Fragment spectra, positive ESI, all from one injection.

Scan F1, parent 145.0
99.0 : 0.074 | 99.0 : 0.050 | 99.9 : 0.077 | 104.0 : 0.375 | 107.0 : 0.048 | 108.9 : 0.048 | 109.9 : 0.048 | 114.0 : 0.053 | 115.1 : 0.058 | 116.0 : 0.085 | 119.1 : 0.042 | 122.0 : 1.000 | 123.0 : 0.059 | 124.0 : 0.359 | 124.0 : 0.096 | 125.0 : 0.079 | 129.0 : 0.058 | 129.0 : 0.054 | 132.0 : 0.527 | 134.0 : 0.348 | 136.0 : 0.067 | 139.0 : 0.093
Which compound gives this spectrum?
Reads as inorganic or metal-containing ion. Retention time: 707 s.

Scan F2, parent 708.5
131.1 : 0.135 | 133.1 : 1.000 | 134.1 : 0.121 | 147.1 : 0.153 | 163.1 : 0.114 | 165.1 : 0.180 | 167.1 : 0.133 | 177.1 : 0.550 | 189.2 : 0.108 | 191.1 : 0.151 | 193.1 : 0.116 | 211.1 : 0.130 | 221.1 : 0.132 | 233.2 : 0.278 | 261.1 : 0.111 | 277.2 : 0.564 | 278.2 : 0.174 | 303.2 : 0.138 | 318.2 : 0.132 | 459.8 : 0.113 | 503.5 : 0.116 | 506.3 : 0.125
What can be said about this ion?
Best ion formula, uncertain: C36H70NO12+. The call may need more than this one scan. Retention time: 708 s.

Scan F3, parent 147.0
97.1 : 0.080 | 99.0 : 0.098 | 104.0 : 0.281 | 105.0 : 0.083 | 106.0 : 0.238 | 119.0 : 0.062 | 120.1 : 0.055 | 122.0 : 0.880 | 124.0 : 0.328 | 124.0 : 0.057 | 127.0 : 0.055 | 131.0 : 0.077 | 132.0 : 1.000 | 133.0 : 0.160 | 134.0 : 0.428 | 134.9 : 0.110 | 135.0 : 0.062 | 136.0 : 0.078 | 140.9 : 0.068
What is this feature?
Reads as inorganic or metal-containing ion. Retention time: 708 s.

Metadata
Mass spectrometer: compact
Method: LC-MS/MS, Bruker compact
Run type: blank
Data set: 20200304 WT laeA P.solitum extracts
Repository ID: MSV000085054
